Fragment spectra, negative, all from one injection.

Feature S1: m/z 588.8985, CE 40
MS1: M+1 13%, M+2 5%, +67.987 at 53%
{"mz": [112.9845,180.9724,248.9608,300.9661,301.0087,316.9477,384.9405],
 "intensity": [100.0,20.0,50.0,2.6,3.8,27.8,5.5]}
Reads as inorganic or metal-containing ion. Retention time: 6.9 min.

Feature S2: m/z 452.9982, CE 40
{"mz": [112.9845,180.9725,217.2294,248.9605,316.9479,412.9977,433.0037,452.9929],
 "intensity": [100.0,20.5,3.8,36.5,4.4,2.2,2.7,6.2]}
Reads as inorganic or metal-containing ion. The spectrum may be mixed. Retention time: 6.9 min.

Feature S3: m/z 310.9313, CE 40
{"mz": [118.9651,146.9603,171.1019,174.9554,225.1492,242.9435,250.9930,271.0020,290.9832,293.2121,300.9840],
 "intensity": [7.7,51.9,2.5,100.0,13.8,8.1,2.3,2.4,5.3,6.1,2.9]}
Reads as inorganic or metal-containing ion. The spectrum may be mixed. Retention time: 6.9 min.

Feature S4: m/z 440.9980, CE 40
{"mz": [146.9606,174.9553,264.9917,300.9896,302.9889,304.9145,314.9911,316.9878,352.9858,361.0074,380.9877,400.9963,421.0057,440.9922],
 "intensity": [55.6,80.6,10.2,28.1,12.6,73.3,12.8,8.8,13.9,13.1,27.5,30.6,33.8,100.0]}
Reads as inorganic or metal-containing ion. A better scan would help confirm this. The spectrum may be mixed. Retention time: 6.9 min.

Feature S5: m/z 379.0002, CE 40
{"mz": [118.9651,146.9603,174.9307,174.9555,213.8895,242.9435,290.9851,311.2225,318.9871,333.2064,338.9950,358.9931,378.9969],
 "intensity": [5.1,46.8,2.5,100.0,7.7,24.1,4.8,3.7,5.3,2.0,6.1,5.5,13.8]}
Reads as inorganic or metal-containing ion. The spectrum may be mixed. Retention time: 6.9 min.

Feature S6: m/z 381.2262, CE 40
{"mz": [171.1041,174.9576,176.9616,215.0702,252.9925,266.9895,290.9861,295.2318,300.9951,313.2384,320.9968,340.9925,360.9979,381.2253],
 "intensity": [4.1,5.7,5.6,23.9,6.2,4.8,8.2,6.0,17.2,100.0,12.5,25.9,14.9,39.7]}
The ion is C19H34NaO6-. This ion alone may not settle the call. The spectrum may be mixed. Retention time: 6.9 min.

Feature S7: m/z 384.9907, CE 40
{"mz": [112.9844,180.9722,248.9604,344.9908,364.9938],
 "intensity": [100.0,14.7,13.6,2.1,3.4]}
Reads as inorganic or metal-containing ion. The spectrum may be mixed. Retention time: 6.9 min.

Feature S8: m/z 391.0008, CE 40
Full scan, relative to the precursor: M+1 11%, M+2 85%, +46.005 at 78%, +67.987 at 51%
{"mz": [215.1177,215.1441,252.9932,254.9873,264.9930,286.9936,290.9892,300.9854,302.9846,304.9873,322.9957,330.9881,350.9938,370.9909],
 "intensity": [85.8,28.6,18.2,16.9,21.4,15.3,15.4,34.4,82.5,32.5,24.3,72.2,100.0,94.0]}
Reads as metal adduct ion. Retention time: 6.9 min.

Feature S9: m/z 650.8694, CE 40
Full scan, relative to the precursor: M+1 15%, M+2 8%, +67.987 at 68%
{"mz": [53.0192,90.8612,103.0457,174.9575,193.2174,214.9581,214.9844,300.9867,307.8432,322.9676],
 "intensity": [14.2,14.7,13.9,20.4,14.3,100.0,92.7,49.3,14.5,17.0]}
Reads as inorganic or metal-containing ion. Retention time: 6.9 min.

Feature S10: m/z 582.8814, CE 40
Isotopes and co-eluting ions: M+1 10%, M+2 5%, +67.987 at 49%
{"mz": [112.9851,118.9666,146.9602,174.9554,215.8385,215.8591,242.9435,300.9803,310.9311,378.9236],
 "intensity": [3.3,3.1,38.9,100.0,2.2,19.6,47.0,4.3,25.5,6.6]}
Reads as inorganic or metal-containing ion. Retention time: 6.9 min.

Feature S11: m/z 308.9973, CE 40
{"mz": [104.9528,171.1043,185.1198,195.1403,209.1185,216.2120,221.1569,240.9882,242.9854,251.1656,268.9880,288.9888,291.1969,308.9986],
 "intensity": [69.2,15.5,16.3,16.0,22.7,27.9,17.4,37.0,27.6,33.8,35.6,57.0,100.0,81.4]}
Neutral losses: HF to 288.9888. The spectrum may be mixed. Retention time: 6.9 min.

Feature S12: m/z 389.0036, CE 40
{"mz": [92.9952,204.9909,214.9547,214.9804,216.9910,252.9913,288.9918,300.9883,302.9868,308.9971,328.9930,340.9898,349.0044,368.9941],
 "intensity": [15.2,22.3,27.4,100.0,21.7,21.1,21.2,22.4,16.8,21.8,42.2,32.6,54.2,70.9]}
Ion formula probably C13H8F7N2S2-. This ion alone may not settle the call. The spectrum may be mixed. Retention time: 6.9 min.

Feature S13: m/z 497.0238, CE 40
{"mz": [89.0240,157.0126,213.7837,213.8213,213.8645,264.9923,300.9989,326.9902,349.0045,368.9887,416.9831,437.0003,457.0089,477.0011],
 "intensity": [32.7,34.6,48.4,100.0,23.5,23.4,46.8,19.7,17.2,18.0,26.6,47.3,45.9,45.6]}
Neutral losses: C2H4O2 to 437.0003. The spectrum may be mixed. Retention time: 6.9 min.

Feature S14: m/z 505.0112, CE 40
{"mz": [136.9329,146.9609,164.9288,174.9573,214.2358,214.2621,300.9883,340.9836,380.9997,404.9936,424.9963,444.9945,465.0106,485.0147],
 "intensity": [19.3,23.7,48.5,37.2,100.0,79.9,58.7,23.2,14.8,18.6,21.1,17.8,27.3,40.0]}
Reads as inorganic or metal-containing ion. A better scan would help confirm this. The spectrum may be mixed. Retention time: 6.9 min.

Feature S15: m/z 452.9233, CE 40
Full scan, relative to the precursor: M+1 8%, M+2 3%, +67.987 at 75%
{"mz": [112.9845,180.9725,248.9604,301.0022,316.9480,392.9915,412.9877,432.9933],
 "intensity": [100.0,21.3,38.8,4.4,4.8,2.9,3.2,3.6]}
Reads as inorganic or metal-containing ion. Retention time: 6.9 min.

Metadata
Organism or sample type: Triticum aestivum
Mass spectrometer: Thermo Q Exactive HF-X Orbitrap
Study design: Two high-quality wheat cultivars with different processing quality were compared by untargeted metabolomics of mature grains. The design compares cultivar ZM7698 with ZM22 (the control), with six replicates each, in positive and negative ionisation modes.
Extract: 80% methanol
Material: grain
Strain: Zhengmai 7698
Method: negative polarity, C18
Sample: cultivar: ZM7698
Study: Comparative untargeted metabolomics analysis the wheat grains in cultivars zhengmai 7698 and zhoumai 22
